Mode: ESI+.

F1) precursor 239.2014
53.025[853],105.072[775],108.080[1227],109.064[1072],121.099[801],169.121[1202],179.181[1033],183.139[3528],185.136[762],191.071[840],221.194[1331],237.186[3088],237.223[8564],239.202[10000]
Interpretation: Ion formula probably C15H27O2+. Retention time: 8.6 min.

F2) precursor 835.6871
108.003[627],125.002[508],183.842[735],184.074[10000] <C5H15NO4P+>,186.083[649],357.207[735],357.308[659],463.206[757],505.332[757],597.612[638],651.531[681] <C36H76O7P+>,833.652[605],833.722[519],835.694[2498] <C46H96N2O8P+ precursor>
Interpretation: Ion formula probably C46H96N2O8P+. Retention time: 9.4 min.

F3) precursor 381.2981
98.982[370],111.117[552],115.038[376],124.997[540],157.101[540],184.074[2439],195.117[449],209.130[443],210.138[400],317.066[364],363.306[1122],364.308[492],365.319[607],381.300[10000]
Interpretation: Low-mass fragments fit 111.117 C8H15+. Retention time: 9.9 min.

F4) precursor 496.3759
104.108[1414] <C5H14NO+>,125.001[926] <C2H6O4P+>,147.076[640],184.073[1910] <C5H15NO4P+>,209.190[10000] <C14H25O+>,210.197[1019],223.209[968],243.072[555],256.177[606],287.191[623],289.210[640],291.229[1204],353.297[555],496.377[5742] <C25H55NO6P+ precursor>
Interpretation: Ion C25H55NO6P+, likely [M+H]+ of C25H54NO6P; structure open. Likely class: Glycerophospholipids. Retention time: 8.1 min.

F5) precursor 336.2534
95.087[370],100.076[751] <C5H10NO+>,109.099[401],195.088[886],222.130[446],224.129[5991] <C12H18NO3+>,225.129[1121],237.224[421],319.299[433],334.173[1255],334.243[637],334.275[612],334.306[707],336.255[10000] <C20H34NO3+ precursor>
Interpretation: Ion C20H34NO3+, likely [M+H]+ of C20H33NO3; structure open. Retention time: 9.0 min.

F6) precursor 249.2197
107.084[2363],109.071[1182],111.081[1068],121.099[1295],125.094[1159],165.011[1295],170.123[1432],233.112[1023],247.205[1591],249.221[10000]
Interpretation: Ion formula probably C15H30NaO+. Another ion of the same compound would help confirm this. Retention time: 9.7 min.

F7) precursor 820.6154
104.107[687] <C5H14NO+>,125.002[616],168.083[797],169.080[616],184.074[10000] <C5H15NO4P+>,185.077[1437],274.155[773],275.169[623],545.293[703],546.298[781],695.308[773],818.586[1034],818.687[608],820.623[1239] <C48H87NO7P+ precursor>
Interpretation: Tentatively the lipid PC O-40:6 (C48H86NO7P, [M+H]+). Retention time: 9.9 min.

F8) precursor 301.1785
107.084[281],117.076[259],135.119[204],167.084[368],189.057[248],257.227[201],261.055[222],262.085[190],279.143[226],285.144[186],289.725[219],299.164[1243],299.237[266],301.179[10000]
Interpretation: Ion formula probably C19H25O3+. A better scan would help confirm this. Retention time: 7.1 min.

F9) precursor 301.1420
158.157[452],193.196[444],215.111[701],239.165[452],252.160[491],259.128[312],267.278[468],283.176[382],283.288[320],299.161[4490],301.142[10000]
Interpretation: Ion formula probably C16H22NaO4+. A better scan would help confirm this. Retention time: 7.6 min.

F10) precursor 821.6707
184.074[10000] <C5H15NO4P+>,185.076[779],191.072[612] <C11H11O3+>,204.091[515],424.176[584],437.189[633],542.327[501],638.558[549],696.334[730],818.589[542],818.670[619],819.439[570],819.685[1050],821.676[1732] <C45H94N2O8P+ precursor>
Interpretation: Tentatively the lipid PC 37:0 (C45H90NO8P, [M+NH4]+). Retention time: 9.9 min.

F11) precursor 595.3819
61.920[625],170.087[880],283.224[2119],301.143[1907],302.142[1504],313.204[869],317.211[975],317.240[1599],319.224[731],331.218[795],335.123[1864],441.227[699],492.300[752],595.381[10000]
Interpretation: Ion formula probably C31H56NaO9+. Another ion of the same compound would help confirm this. Retention time: 7.9 min.

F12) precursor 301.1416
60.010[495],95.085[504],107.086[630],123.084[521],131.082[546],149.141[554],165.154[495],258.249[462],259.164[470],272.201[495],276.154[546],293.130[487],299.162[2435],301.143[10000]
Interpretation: Ion formula probably C16H22NaO4+. A better scan would help confirm this. Retention time: 7.6 min.

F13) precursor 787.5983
184.074[10000] <C5H15NO4P+>,185.080[655],300.283[496],441.211[414],502.290[606] <C25H45NO7P+>,604.528[737],605.587[434],607.497[448],674.439[455],752.536[641],755.571[613] <C42H80N2O7P+>,757.534[558],783.596[414],787.592[1344] <C43H84N2O8P+ precursor>
Interpretation: Ion formula probably C43H84N2O8P+. Retention time: 9.8 min.

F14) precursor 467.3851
243.178[344],245.121[222],245.189[10000],246.192[1772],247.193[261],261.184[251],263.199[1287] <C15H28NaO2+>,264.203[337],294.314[445]
Interpretation: Ion formula probably C30H52NaO2+. Retention time: 8.4 min.

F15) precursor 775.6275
86.097[635] <C5H12N+>,125.001[991] <C2H6O4P+>,155.076[646],161.133[690] <C12H17+>,168.078[1704] <C5H15NO3P+>,184.074[10000] <C5H15NO4P+>,185.078[1392],287.259[646] <C17H35O3+>,383.340[657],471.857[657],591.526[657] <C33H72N2O4P+>,591.564[1615],770.916[579],775.635[2015] <C43H88N2O7P+ precursor>
Interpretation: Likely the lipid SM 38:1;O3 (C43H88N2O7P, [M]+). Retention time: 9.8 min.

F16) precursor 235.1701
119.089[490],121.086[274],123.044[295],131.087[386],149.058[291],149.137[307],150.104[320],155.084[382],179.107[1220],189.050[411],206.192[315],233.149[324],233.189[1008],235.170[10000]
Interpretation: Ion formula probably C15H23O2+. Retention time: 7.0 min.

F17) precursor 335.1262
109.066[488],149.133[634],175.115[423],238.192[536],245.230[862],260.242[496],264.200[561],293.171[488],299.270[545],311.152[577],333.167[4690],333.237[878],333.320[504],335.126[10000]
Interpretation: Low-mass fragments fit 149.133 C11H17+, 109.066 C7H9O+. Retention time: 7.9 min.

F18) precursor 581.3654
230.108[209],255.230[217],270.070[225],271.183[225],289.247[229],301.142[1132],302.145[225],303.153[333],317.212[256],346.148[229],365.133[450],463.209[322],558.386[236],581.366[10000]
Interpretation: The ion is C30H54NaO9+. Another ion of the same compound would help confirm this. Retention time: 7.7 min.

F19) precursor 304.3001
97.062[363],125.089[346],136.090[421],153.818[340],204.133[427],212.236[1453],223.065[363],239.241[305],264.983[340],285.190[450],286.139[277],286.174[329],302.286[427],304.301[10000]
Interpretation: The ion is C21H38N+. Retention time: 7.4 min.

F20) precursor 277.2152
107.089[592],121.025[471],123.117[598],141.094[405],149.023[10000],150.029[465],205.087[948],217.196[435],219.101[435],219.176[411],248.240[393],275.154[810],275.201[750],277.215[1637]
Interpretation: Ion formula probably C18H29O2+. This spectrum alone may not be enough to confirm it. Much of the strong signal is not assigned to this ion. Retention time: 7.8 min.

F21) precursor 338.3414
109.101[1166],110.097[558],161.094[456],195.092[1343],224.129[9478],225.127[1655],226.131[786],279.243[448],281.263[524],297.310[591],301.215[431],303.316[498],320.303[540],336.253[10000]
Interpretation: The ion is C22H44NO+. A better scan would help confirm this. Much of the strong signal is not assigned to this ion. Retention time: 9.0 min.

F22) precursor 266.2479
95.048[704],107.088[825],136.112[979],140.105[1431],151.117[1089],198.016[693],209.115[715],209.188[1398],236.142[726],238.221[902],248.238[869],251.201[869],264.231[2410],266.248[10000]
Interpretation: The ion is C17H32NO+. Retention time: 7.2 min.

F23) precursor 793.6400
125.000[227],168.078[425] <C5H15NO3P+>,184.075[10000] <C12H10NO+>,185.077[685],186.078[367],221.180[216],284.163[213],437.305[216],451.291[227],478.660[209],611.542[238],764.249[209],791.627[1031],793.639[1276] <C43H90N2O8P+ precursor>
Interpretation: Ion C43H90N2O8P+, likely [M+NH4]+ of C43H86NO8P; structure open. Retention time: 9.6 min.

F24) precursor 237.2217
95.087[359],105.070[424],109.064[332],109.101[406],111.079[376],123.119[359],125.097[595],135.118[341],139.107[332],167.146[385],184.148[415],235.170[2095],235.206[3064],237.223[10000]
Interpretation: The ion is C16H29O+. Retention time: 8.7 min.

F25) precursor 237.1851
111.044[144] <C6H7O2+>,123.044[120] <C7H7O2+>,124.052[999],125.060[354] <C7H9O2+>,126.060[170],137.061[1111] <C8H9O2+>,137.134[225] <C10H17+>,151.074[157],179.107[356] <C11H15O2+>,180.114[192],219.215[150],235.169[1406],235.206[242],237.186[10000] <C15H25O2+ precursor>
Interpretation: Ion C15H25O2+, likely [M+H]+ of C15H24O2; structure open. Retention time: 7.8 min.
Structure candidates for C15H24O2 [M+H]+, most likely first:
CCCCCCCCCc1cc(=O)cc(C)o1 (in silico), p=0.05
4-methyl-6-nonylpyran-2-one, CCCCCCCCCc1cc(C)cc(=O)o1, p=0.05
none of these, p=0.90

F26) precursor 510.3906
104.107[1538] <C5H14NO+>,125.001[909] <C2H6O4P+>,163.153[677],166.061[783],184.072[2495],223.206[10000] <C15H27O+>,224.209[1595],225.213[735],239.210[648],287.196[1741],290.205[716],425.299[735],491.303[667],510.390[6777] <C26H57NO6P+ precursor>
Interpretation: Ion C26H57NO6P+, likely [M+H]+ of C26H56NO6P; structure open. Retention time: 8.4 min.

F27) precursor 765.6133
90.036[554],146.985[648] <C4H4O4P+>,150.068[784],151.078[681],168.078[9507] <C5H15NO3P+>,184.074[10000] <C5H15NO4P+>,185.082[1107] <C9H13O4+>,307.054[571],365.297[545],577.527[988],590.491[520] <C33H69NO5P+>,762.492[698],763.538[545],763.629[4658]
Interpretation: Likely the lipid PC 33:0 (C41H82NO8P, [M+NH4]+). Retention time: 9.6 min.

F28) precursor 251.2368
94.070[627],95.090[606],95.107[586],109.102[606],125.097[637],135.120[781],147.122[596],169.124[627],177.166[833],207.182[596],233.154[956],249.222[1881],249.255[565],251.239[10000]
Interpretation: Ion formula probably C17H31O+. Retention time: 9.8 min.

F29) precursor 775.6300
125.001[687] <C2H6O4P+>,168.079[1483] <C5H15NO3P+>,184.075[10000],185.074[1224],381.294[553],413.266[822],414.260[612] <C18H41NO7P+>,591.567[637],591.606[629] <C40H79O2+>,771.618[779],772.591[813],773.551[721],773.596[763],775.629[2515] <C43H88N2O7P+ precursor>
Interpretation: Ion formula probably C43H88N2O7P+. Retention time: 9.9 min.

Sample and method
Species: Tunicata
Acquired on: Bruker Maxis qTOF
Study design: Extracts of South African tunicates were profiled by LC-MS/MS for molecular networking. The runs are individual collected specimens with no designed comparison.
Preparation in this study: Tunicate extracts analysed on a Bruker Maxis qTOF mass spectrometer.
Method: Bruker Maxis qTOF
Material: tunicate extract
Setting: South Africa marine collection
Title: South African Tunicate Collection
